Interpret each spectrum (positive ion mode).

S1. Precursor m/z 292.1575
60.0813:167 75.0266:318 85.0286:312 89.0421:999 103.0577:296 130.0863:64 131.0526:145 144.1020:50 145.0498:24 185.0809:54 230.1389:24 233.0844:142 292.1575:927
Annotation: Ion formula probably C13H26NO4S+. This scan alone may not settle the call. Observed at 122 s.
Peak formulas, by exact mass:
60.0813: C3H10N+
75.0266: C3H7S+
85.0286: C4H5O2+
89.0421: C4H9S+
103.0577: C5H11S+
130.0863: C6H12NO2+
131.0526: C6H11OS+
144.1020: C7H14NO2+
185.0809: C9H13O4+
233.0844: C10H17O4S+ (loss of C3H9N)
292.1575: C13H26NO4S+ precursor

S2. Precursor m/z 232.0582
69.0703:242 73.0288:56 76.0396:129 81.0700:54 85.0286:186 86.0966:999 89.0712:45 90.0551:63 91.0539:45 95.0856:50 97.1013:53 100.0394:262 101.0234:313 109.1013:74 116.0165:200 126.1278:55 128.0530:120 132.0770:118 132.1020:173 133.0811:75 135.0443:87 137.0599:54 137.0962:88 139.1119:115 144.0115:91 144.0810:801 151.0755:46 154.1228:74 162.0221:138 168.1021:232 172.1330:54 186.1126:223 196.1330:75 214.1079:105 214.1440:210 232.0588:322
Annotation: Composition C10H11NNaO4+; not identified further. This ion alone may not settle the call. Observed at 123 s.

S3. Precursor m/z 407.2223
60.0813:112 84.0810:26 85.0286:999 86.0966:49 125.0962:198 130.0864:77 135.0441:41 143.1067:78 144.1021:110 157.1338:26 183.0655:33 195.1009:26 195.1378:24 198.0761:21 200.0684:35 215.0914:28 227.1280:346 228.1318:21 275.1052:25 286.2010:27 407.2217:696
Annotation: Ion C18H35N2O6S+, likely [M+H]+ of C18H34N2O6S; structure open. Observed at 123 s.
Peak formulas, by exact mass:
60.0813: C3H10N+
85.0286: C4H5O2+
86.0966: C5H12N+
125.0962: C8H13O+
130.0864: C6H12NO2+
135.0441: C8H7O2+
143.1067: C8H15O2+
144.1021: C7H14NO2+
227.1280: C12H19O4+
407.2217: C18H35N2O6S+ precursor
Chance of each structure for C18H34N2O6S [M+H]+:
CCCCCC(CC(=O)OC(CC(=O)[O-])C[N+](C)(C)C)SCC(N)C(=O)O (in silico), p=0.19
none of these, p=0.81

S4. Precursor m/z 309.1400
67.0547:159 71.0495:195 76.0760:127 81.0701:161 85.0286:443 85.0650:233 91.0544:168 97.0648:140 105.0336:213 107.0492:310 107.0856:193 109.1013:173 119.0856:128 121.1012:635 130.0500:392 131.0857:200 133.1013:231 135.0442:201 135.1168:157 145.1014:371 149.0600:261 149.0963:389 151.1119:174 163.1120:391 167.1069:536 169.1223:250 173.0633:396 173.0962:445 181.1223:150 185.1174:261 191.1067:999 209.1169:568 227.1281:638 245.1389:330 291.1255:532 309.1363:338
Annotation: Ion formula probably C13H22N2NaO5+. This ion alone may not settle the call. Observed at 124 s.
Peak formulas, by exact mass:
67.0547: C5H7+
71.0495: C4H7O+
76.0760: C3H10NO+
81.0701: C6H9+
85.0286: C4H5O2+
85.0650: C5H9O+
91.0544: C7H7+
97.0648: C6H9O+
105.0336: C7H5O+
107.0492: C7H7O+
107.0856: C8H11+
109.1013: C8H13+
119.0856: C9H11+
121.1012: C9H13+
130.0500: C5H8NO3+
131.0857: C10H11+
133.1013: C10H13+
135.0442: C8H7O2+
135.1168: C10H15+
145.1014: C11H13+
149.0600: C9H9O2+
149.0963: C10H13O+
151.1119: C10H15O+
163.1120: C11H15O+
167.1069: C10H15O2+
169.1223: C10H17O2+
173.0962: C12H13O+
181.1223: C11H17O2+
185.1174: C10H17O3+
191.1067: C12H15O2+
209.1169: C12H17O3+
227.1281: C12H19O4+ (loss of CH3N2NaO)
245.1389: C12H21O5+ (loss of CHN2Na)

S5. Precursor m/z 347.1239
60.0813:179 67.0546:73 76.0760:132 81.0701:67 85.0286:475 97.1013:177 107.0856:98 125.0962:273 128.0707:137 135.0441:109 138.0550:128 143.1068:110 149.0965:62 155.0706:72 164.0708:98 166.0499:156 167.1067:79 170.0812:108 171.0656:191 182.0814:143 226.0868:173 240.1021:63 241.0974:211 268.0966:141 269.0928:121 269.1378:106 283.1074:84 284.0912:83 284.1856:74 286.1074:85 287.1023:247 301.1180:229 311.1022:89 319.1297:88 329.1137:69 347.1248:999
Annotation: Ion formula probably C17H19N2O6+. This scan alone may not settle the call. Observed at 124 s.
Peak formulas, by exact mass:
60.0813: C3H10N+
67.0546: C5H7+
76.0760: C3H10NO+
81.0701: C6H9+
85.0286: C4H5O2+
97.1013: C7H13+
107.0856: C8H11+
125.0962: C8H13O+
128.0707: C6H10NO2+
135.0441: C8H7O2+
138.0550: C7H8NO2+
149.0965: C10H13O+
155.0706: C8H11O3+
164.0708: C9H10NO2+
166.0499: C8H8NO3+
167.1067: C10H15O2+
170.0812: C8H12NO3+
171.0656: C8H11O4+
182.0814: C9H12NO3+
226.0868: C14H12NO2+
240.1021: C15H14NO2+
241.0974: C14H13N2O2+
268.0966: C16H14NO3+ (loss of CH5NO3)
269.0928: C15H13N2O3+ (loss of C2H6O3)
283.1074: C16H15N2O3+ (loss of CH2O2 + H2O)
284.0912: C16H14NO4+ (loss of CH5NO2)
286.1074: C16H16NO4+ (loss of CH3NO2)
287.1023: C15H15N2O4+ (loss of C2H4O2)
301.1180: C16H17N2O4+ (loss of CH2O2)
311.1022: C17H15N2O4+ (loss of 2 H2O)
319.1297: C16H19N2O5+ (loss of CO)
329.1137: C17H17N2O5+ (loss of H2O)
347.1248: C17H19N2O6+ precursor

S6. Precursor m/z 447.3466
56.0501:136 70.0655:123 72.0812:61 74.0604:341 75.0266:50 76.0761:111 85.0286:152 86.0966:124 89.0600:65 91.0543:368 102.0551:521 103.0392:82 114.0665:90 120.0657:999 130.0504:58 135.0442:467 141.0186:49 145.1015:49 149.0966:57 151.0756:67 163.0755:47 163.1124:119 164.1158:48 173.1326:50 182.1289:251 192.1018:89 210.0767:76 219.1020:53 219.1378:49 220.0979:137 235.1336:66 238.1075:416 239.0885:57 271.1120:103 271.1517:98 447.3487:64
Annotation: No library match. Formula: undetermined. Fragments with one fitting formula: 173.1326 C13H17+, 163.1124 C11H15O+, 149.0966 C10H13O+, 130.0504 C5H8NO3+, 120.0657 C4H10NO3+, 103.0392 C4H7O3+, 102.0551 C4H8NO2+, 91.0543 C7H7+, 89.0600 C4H9O2+, 86.0966 C5H12N+, 85.0286 C4H5O2+, 76.0761 C3H10NO+, 74.0604 C3H8NO+, 72.0812 C4H10N+, 70.0655 C4H8N+, 56.0501 C3H6N+. Often a marker: 91.0543 (benzyl or tropylium); isomers are possible. Observed at 124 s.

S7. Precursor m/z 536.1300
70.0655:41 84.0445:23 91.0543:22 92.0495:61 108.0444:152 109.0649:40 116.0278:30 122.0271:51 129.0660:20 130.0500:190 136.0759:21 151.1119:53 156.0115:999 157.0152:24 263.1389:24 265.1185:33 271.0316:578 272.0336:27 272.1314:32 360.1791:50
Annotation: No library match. Formula: undetermined. Fragments with one fitting formula: 151.1119 C10H15O+, 130.0500 C5H8NO3+, 92.0495 C6H6N+. Observed at 128 s.

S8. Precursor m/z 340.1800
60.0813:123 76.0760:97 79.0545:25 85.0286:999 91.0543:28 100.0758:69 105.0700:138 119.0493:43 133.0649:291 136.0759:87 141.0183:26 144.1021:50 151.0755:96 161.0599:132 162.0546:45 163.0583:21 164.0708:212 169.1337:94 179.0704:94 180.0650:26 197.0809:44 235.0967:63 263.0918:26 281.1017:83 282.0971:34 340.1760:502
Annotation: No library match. Formula: undetermined. Fragments with one fitting formula: 136.0759 C8H10NO+, 105.0700 C8H9+, 85.0286 C4H5O2+, 76.0760 C3H10NO+, 60.0813 C3H10N+. Often a marker: 85.0286 (the acylcarnitine marker); isomers are possible. Observed at 128 s.

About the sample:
Organism: Homo sapiens
Instrument: Q Exactive
Clinical group: healthy
Method: C18 positive ESI, Q Exactive
Material: urine
Extract: methanol
Project: Amerindians UrbanizationGradient
